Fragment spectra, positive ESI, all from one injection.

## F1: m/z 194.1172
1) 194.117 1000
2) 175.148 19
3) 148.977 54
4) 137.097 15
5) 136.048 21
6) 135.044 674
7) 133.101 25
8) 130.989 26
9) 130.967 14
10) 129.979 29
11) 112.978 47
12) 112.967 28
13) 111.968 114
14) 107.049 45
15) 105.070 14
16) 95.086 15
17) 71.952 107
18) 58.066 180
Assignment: Losses from the precursor: C3H9N to 135.044. C11H16NO2+; most likely C11H16NO2 as [M]+. No structure assigned. Retention 305 s.
Possible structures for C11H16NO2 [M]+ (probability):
0.48 (4-carboxyphenyl)methyl-trimethylazanium, C[N+](C)(C)Cc1ccc(C(=O)O)cc1
0.03 (3-carboxyphenyl)methyl-trimethylazanium, C[N+](C)(C)Cc1cccc(C(=O)O)c1
0.49 none of these

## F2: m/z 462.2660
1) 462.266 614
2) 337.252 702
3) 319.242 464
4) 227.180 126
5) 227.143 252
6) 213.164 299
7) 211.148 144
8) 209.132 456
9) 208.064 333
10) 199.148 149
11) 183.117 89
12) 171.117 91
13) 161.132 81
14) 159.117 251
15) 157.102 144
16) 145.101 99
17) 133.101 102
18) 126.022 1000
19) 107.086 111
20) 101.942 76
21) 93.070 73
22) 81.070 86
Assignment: Tentative composition C26H40NO4S+. Retention 297 s.

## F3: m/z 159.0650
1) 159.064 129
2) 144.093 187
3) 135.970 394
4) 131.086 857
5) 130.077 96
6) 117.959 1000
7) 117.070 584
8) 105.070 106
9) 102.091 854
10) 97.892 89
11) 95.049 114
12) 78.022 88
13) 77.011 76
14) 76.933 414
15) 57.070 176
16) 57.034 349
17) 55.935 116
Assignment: Likely inorganic or metal-containing ion. This scan alone may not settle the call. Retention 288 s.

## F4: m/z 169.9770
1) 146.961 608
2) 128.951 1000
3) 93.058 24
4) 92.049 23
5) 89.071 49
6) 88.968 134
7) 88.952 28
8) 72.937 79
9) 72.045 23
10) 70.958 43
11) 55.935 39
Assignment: Likely inorganic or metal-containing ion. Retention 305 s.

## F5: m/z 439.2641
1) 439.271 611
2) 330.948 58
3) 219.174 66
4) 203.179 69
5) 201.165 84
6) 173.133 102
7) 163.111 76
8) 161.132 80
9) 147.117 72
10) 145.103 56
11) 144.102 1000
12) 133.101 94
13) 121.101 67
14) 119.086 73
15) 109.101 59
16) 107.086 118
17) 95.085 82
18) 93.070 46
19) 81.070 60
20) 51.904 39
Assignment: Fragments with one fitting formula: 173.133 C13H17+, 163.111 C11H15O+, 161.132 C12H17+, 144.102 C7H14NO2+, 133.101 C10H13+, 119.086 C9H11+, 107.086 C8H11+, 95.085 C7H11+. Tentative formulas, best first: C19H39N2O9+, score 0.44. Retention 288 s.

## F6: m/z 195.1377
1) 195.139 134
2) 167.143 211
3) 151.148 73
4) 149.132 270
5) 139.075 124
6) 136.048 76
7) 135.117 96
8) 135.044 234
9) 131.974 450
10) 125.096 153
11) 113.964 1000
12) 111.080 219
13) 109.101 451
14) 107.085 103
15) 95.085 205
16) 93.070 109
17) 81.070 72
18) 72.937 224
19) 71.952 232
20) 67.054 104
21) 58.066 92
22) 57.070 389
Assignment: Losses from the precursor: CO to 167.143, CH2O2 to 149.132, C4H8 to 139.075. C12H19O2+; most likely C12H18O2 as [M+H]+. No structure assigned. Retention 287 s.

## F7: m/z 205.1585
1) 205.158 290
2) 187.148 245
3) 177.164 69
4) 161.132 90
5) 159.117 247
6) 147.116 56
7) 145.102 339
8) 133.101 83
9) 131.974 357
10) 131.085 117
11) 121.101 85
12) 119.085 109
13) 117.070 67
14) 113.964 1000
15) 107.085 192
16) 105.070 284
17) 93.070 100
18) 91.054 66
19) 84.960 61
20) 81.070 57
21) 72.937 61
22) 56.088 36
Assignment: Losses from the precursor: H2O to 187.148, C2H6O to 159.117. The ion is C14H21O+. Retention 283 s.
Possible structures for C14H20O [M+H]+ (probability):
0.12 2-Benzylidene-1-heptanol, CCCCCC(=Cc1ccccc1)CO
0.88 none of these

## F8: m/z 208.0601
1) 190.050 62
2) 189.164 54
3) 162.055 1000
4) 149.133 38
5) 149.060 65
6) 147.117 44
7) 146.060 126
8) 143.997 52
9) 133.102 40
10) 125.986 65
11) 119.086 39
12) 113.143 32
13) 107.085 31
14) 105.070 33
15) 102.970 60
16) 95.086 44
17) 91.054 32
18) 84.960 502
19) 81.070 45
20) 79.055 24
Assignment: Losses from the precursor: CH2O2 to 162.055. C10H10NO4+; most likely C10H9NO4 as [M+H]+. No structure assigned. Retention 312 s.

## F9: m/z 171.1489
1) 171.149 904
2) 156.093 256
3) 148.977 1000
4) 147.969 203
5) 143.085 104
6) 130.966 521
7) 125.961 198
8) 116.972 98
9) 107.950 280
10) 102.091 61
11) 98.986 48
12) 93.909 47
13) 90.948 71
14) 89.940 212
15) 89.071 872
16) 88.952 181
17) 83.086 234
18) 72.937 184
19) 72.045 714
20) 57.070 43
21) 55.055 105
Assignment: Tentative composition C9H19N2O+. Retention 305 s.

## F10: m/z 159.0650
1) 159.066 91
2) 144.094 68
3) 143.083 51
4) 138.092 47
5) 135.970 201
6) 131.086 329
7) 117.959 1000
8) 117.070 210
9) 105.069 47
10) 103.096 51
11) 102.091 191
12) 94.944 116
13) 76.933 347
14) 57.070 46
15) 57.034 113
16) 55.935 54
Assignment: Likely inorganic or metal-containing ion. This scan alone may not settle the call. Retention 318 s.

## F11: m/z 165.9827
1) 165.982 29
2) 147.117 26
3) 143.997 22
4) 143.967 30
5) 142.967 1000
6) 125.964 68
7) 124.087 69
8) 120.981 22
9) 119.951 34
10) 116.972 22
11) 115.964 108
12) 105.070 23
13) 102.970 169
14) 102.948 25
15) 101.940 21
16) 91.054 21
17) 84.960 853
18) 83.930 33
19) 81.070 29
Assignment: Likely inorganic or metal-containing ion. Retention 302 s.

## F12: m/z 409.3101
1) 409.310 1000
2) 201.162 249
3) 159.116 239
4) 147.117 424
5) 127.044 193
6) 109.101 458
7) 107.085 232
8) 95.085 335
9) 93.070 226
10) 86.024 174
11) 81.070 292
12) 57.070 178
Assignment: Tentative composition C28H41O2+. Retention 317 s.
Possible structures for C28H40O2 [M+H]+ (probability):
0.09 CC(COc1ccccc1)C1CCC2C3CC=C4CC(O)CCC4(C)C3CCC12C
0.04 CC(Cc1cccc(O)c1)C1C(O)CC2C3CC=C4CCCCC4(C)C3CCC21C
0.03 CC12CCC(O)CC1=CCC1C2CCC2(C)C(C(=O)CCC3=CCCC=C3)CCC12
0.84 none of these

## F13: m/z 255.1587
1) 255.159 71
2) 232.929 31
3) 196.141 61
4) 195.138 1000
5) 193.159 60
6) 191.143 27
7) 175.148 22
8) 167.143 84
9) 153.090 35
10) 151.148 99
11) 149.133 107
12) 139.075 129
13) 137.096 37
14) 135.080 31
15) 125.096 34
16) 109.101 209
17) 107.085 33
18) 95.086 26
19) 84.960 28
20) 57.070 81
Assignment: Losses from the precursor: C2H4O2 to 195.138, C6H10O4 to 109.101. C14H23O4+; most likely C14H22O4 as [M+H]+. No structure assigned. Retention 286 s.

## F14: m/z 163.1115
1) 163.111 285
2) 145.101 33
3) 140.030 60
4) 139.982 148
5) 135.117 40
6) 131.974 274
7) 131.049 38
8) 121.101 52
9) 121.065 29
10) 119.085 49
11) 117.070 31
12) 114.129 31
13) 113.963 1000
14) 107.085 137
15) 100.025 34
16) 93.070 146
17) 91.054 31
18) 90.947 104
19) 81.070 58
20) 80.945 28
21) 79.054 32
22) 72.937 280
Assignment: Tentative composition C11H15O+. Much of the strong signal is not assigned to this ion. Retention 293 s.

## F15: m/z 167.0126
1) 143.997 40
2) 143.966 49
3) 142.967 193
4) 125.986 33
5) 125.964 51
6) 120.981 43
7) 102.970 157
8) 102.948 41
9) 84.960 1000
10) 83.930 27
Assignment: Likely inorganic or metal-containing ion. Retention 316 s.

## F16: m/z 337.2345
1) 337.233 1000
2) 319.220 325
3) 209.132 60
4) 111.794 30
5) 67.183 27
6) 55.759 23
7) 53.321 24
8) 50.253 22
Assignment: The ion is C18H34NaO4+. This scan alone may not settle the call. Retention 291 s.

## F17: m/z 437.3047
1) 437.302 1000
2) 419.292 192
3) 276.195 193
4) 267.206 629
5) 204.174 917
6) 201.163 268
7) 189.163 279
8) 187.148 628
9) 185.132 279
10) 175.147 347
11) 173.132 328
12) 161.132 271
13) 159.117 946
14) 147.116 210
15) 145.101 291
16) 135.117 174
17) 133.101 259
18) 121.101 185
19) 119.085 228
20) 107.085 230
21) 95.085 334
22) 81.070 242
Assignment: Tentative composition C29H41O3+. Another ion of the same compound would help confirm this. Retention 296 s.

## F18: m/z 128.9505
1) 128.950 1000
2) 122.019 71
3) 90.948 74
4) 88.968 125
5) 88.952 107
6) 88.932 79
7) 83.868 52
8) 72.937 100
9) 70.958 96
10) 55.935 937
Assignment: Likely inorganic or metal-containing ion. Retention 285 s.

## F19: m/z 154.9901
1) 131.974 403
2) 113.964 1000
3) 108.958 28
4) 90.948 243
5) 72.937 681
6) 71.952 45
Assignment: Likely inorganic or metal-containing ion. Retention 287 s.

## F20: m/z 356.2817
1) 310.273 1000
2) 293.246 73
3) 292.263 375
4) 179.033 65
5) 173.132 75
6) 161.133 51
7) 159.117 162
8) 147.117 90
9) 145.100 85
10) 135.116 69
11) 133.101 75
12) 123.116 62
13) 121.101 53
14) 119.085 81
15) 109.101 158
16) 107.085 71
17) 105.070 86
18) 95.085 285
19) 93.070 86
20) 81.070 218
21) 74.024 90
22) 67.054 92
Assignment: Fragments with one fitting formula: 147.117 C11H15+, 109.101 C8H13+, 105.070 C8H9+, 95.085 C7H11+, 93.070 C7H9+, 81.070 C6H9+, 74.024 C2H4NO2+, 67.054 C5H7+. Retention 287 s.

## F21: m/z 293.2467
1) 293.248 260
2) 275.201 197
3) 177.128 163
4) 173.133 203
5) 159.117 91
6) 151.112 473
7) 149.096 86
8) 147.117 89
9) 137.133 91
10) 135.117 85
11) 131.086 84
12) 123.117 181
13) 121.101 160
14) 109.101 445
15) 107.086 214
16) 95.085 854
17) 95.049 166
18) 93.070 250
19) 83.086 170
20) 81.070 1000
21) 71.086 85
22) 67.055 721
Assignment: A weak lead: FA 18:3 methyl ester, C19H32O2, [M+H]+. Retention 317 s.

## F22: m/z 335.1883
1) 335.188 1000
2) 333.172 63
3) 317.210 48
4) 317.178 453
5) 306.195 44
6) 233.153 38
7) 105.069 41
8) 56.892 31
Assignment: Losses from the precursor: H2O to 317.178. Tentative composition C19H28ClN2O+. This scan alone may not settle the call. Retention 285 s.

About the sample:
Organism or sample type: Mus musculus
Mass spectrometer: Q Exactive
Time: post stress
Strain: C57BL/6N
Material: stool
Sleep: sleep deprivation
Extract: methanol-water (1:1)
Treatment: BBS (control)
Method: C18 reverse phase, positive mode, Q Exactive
Latitude and longitude as deposited: 42.06 N, 87.67 W
Project: ONR Primary - Stool
